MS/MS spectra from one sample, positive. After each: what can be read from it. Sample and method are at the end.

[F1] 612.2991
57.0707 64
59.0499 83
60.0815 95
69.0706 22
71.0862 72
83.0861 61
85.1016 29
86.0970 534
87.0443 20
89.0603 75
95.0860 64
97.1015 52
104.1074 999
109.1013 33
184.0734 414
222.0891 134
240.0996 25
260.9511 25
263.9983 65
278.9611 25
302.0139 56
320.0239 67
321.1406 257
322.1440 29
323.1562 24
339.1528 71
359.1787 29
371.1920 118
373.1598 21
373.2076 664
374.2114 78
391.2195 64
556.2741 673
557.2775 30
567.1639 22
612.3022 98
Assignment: By mass alone: 104.1074 C5H14NO+, 86.0970 C5H12N+, 60.0815 C3H10N+. No formula scored well. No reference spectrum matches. Retention 32.2 min.

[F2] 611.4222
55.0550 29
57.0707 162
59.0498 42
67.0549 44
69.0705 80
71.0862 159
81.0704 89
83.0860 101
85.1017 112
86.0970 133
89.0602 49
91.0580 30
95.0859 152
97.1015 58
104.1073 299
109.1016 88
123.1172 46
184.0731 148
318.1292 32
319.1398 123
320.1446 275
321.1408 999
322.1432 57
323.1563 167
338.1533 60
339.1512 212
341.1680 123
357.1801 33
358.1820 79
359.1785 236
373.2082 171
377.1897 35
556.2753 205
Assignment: By mass alone: 104.1073 C5H14NO+, 71.0862 C5H11+, 57.0707 C4H9+. No formula scored well. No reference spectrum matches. Retention 32.3 min.

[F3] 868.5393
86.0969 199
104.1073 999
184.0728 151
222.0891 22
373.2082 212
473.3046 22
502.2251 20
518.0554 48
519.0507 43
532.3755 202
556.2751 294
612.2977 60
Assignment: By mass alone: 104.1073 C5H14NO+, 86.0969 C5H12N+. No formula scored well. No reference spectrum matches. Retention 32.3 min.

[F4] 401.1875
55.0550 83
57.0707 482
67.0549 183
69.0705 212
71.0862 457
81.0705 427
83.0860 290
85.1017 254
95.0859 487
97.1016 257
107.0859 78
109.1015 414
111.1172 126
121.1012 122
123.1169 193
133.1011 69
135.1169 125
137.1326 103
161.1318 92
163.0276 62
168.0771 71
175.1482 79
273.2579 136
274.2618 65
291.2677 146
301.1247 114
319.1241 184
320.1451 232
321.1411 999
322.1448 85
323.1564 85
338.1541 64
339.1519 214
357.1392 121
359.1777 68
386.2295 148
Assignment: By mass alone: 95.0859 C7H11+, 71.0862 C5H11+, 57.0707 C4H9+. Ranked ion formulas (unconfirmed): C23H30O4P+, score 0.17. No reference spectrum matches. Retention 32.3 min.

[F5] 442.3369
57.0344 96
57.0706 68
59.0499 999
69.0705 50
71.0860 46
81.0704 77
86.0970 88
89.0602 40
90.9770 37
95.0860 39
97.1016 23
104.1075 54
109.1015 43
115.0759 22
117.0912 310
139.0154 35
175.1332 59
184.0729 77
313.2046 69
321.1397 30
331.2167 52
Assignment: [M+NH4]+ of C21H44O8; probably PPG (7), CC(O)COC(C)COC(C)COC(C)COC(C)COC(C)COC(C)CO or a near isomer. Class: Organooxygen compounds. Estimated probability 0.89. Retention 32.3 min.
Possible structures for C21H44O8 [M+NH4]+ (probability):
- PPG (7), CC(O)COC(C)COC(C)COC(C)COC(C)COC(C)COC(C)CO, p=0.33
- CC(O)COCC(C)OCC(C)OCC(C)OCC(C)OCC(C)OCC(C)O, p=0.06
- something else, p=0.61

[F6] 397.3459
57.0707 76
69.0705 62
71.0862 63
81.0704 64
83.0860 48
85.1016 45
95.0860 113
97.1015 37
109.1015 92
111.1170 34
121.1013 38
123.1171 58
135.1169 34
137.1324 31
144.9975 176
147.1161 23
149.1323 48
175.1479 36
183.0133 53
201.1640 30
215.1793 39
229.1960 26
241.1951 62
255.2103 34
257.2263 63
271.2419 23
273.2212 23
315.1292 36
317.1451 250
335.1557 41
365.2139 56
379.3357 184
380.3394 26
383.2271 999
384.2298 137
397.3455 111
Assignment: Mass differences fit H2O to 379.3357. C28H45O+; most likely C28H44O as [M+H]+. No structure assigned. Much of the strong signal is not assigned to this ion. Retention 32.3 min.

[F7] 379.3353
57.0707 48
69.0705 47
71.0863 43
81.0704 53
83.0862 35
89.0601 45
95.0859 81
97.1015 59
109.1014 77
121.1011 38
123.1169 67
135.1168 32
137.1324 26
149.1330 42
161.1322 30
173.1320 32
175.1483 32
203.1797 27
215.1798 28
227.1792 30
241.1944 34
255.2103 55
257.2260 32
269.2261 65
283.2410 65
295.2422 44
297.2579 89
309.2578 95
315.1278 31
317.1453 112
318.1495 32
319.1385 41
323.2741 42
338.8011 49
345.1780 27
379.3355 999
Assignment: Mass differences fit C4H8 to 323.2741. Ion formula C28H43+; adduct and structure open. Estimated probability 0.93. Retention 32.3 min.

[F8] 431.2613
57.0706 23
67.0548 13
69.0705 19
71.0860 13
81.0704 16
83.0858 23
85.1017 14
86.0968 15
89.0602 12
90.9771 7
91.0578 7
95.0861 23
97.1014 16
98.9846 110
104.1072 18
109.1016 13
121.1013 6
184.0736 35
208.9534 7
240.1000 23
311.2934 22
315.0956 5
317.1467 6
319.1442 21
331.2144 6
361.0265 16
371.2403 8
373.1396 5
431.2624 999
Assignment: By mass alone: 95.0861 C7H11+, 83.0858 C6H11+, 57.0706 C4H9+. No formula scored well. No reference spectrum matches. Retention 32.3 min.

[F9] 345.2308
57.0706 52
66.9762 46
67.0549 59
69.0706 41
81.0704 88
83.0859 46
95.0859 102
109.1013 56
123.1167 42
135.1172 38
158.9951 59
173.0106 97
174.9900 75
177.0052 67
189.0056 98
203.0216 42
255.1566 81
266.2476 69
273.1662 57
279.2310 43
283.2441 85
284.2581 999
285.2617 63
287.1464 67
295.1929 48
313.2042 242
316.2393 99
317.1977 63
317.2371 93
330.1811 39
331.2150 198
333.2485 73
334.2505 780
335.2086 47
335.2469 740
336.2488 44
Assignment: By mass alone: 95.0859 C7H11+, 81.0704 C6H9+, 67.0549 C5H7+. No formula scored well. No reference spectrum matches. Retention 32.3 min.

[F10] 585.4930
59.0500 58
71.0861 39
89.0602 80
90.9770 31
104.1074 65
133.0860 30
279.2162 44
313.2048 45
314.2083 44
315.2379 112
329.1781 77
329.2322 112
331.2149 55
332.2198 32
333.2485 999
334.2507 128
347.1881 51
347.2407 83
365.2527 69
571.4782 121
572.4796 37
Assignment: By mass alone: 104.1074 C5H14NO+, 89.0602 C4H9O2+. No formula scored well. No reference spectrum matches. Retention 32.3 min.

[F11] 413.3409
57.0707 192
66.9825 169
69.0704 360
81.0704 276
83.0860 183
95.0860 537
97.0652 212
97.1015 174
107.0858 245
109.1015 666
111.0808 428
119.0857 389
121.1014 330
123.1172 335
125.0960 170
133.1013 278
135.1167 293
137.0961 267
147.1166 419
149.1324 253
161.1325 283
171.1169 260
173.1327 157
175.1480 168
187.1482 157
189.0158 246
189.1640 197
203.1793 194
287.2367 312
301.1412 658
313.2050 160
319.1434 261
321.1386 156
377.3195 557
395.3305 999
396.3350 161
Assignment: Mass differences fit H2O to 395.3305. C28H45O2+; most likely C28H44O2 as [M+H]+. No structure assigned. Estimated probability 0.85. Retention 32.3 min.

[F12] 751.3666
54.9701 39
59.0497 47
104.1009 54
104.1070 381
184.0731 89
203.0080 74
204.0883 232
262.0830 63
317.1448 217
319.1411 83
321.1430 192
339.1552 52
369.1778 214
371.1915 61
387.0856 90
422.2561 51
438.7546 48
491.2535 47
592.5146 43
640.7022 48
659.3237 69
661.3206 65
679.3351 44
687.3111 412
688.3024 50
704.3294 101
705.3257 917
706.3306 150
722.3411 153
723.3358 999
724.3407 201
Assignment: Mass differences fit C2H4 to 723.3358, C2H6O to 705.3257. By mass alone: 104.1070 C5H14NO+. No formula scored well. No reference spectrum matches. Retention 32.4 min.

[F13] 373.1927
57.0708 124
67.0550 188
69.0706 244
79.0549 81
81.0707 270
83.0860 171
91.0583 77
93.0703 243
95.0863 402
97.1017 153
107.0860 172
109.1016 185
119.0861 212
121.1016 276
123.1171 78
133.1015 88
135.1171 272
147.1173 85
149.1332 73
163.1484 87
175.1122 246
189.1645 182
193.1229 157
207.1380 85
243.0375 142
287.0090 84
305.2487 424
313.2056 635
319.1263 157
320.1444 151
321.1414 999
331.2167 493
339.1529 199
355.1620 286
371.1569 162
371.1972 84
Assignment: By mass alone: 135.1171 C10H15+, 121.1016 C9H13+, 95.0863 C7H11+. No formula scored well. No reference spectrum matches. Retention 32.4 min.

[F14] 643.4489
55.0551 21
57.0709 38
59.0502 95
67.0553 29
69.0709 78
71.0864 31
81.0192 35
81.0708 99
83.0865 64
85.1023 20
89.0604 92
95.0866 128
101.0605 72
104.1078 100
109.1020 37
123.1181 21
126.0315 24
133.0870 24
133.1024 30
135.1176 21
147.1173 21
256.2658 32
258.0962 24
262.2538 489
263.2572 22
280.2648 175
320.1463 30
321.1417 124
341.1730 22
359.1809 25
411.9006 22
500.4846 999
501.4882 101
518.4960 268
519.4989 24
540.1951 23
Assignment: By mass alone: 104.1078 C5H14NO+, 89.0604 C4H9O2+, 81.0708 C6H9+. No formula scored well. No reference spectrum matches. Retention 32.4 min.

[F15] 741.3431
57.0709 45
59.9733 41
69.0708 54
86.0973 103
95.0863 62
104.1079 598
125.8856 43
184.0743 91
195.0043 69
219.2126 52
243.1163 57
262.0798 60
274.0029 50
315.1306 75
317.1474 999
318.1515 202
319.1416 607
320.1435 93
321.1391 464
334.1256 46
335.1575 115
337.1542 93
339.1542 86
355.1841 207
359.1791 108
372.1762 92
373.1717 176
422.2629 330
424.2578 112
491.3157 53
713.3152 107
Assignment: Mass differences fit C2H4 to 713.3152. By mass alone: 104.1079 C5H14NO+, 95.0863 C7H11+, 86.0973 C5H12N+. No formula scored well. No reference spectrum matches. Retention 32.4 min.

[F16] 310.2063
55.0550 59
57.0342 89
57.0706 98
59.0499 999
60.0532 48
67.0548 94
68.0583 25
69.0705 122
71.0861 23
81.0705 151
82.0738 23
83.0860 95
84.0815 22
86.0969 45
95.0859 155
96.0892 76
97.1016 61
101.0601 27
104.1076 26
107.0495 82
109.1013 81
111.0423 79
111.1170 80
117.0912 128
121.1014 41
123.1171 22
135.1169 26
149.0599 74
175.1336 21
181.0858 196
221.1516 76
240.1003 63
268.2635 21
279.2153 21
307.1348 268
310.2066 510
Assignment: Best ion formula, uncertain: C16H30NaO4+. What was isolated is the M+1 isotope of that ion. Estimated probability 0.50. Retention 32.4 min.

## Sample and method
Sample origin: Bathymodiolus azoricus
Acquired on: Q Exactive
Preparation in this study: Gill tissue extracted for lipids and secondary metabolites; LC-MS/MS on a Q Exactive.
Sample: material: gill tissue
Study: Bathymodiolus comp
MassIVE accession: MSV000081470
